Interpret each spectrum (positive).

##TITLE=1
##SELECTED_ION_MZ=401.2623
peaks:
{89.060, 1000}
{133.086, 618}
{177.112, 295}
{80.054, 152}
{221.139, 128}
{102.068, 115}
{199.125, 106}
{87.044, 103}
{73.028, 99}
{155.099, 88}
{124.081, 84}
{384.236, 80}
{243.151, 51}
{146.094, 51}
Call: By mass alone: 89.060 C4H9O2+, 87.044 C4H7O2+, 73.028 C3H5O2+. Retention time: 3.9 min.

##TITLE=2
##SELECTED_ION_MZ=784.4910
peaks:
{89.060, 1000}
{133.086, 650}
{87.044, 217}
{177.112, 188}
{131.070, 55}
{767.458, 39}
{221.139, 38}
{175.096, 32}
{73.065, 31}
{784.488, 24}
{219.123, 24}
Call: Fragment formulas: 133.086 C6H13O3+, 89.060 C4H9O2+. Likely HO-PEG17-OH, OCCOCCOCCOCCOCCOCCOCCOCCOCCOCCOCCOCCOCCOCCOCCOCCOCCO (C34H70O18, [M+NH4]+). Likely class: Organooxygen compounds. Confidence 0.87. Retention time: 3.9 min.
Structure candidates for C34H70O18 [M+NH4]+, most likely first: 0.87 HO-PEG17-OH, OCCOCCOCCOCCOCCOCCOCCOCCOCCOCCOCCOCCOCCOCCOCCOCCOCCO | 0.13 other

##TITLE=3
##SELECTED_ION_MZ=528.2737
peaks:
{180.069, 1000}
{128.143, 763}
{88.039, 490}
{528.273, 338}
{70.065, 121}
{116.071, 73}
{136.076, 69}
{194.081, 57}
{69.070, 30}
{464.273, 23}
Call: Assigned ions: 180.069 C6H14NO3S+, 136.076 C8H10NO+, 128.143 C8H18N+, 116.071 C5H10NO2+, 88.039 C3H6NO2+, 70.065 C4H8N+. Best ion formula, uncertain: C25H42N3O7S+. Confidence 0.89. Retention time: 3.9 min.

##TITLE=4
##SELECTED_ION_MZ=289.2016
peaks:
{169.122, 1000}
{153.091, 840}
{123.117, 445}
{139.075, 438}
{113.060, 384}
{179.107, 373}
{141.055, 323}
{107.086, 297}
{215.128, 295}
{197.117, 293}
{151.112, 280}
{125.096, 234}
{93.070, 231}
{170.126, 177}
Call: Assigned ions: 169.122 C10H17O2+, 153.091 C9H13O2+, 123.117 C9H15+. C15H29O5+; most likely C15H28O5 as [M+H]+. No structure assigned. Confidence 0.89. Retention time: 3.9 min.

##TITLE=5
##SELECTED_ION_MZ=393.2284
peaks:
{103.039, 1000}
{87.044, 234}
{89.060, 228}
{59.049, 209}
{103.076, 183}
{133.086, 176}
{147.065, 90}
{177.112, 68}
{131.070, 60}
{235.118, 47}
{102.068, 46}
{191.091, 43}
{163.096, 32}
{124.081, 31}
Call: Best ion formula, uncertain: C22H33O6+. This ion alone may not settle the call. Confidence 0.57. Retention time: 3.9 min.

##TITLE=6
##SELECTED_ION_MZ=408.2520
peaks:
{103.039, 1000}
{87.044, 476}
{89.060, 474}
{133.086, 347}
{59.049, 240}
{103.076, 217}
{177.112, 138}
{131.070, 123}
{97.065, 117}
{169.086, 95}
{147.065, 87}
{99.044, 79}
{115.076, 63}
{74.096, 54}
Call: By mass alone: 133.086 C6H13O3+, 103.076 C5H11O2+, 103.039 C4H7O3+, 99.044 C5H7O2+, 97.065 C6H9O+, 89.060 C4H9O2+, 87.044 C4H7O2+, 59.049 C3H7O+. Formula candidates: C19H39NO6P+ (100% of fragment height). Retention time: 3.9 min.

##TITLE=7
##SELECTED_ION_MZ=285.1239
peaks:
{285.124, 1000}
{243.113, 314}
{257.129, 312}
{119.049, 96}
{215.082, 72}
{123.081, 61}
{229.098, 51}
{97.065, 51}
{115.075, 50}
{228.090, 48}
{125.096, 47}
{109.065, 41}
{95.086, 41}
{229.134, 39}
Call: Losses from the precursor: CO to 257.129, C2H2O to 243.113. Ion formula C16H17N2O3+; adduct and structure open. This scan alone may not settle the call. Confidence 0.96. Retention time: 4.0 min.

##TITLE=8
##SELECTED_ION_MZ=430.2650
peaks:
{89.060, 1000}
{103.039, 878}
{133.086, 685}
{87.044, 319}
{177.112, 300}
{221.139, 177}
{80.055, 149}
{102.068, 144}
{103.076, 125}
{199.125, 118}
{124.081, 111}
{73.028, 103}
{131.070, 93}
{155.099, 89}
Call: C18H40NO10+; most likely C18H36O10 as [M+NH4]+. No structure assigned. Confidence 0.86. Retention time: 4.0 min.
Structure candidates for C18H36O10 [M+NH4]+, most likely first: 0.06 CCOC(=O)COCCOCCOCCOCCOCCOCCOCCO | 0.06 COC(=O)CCOCCOCCOCCOCCOCCOCCOCCO | 0.88 other

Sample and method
Source given for the study: Cyanobacteria
MS platform: Q Exactive
Preparation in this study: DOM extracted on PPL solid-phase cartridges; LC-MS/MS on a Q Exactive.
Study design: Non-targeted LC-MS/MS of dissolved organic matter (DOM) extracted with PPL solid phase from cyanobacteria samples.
Extract: PPL solid phase extraction
Material: dissolved organic matter PPL extract
Project: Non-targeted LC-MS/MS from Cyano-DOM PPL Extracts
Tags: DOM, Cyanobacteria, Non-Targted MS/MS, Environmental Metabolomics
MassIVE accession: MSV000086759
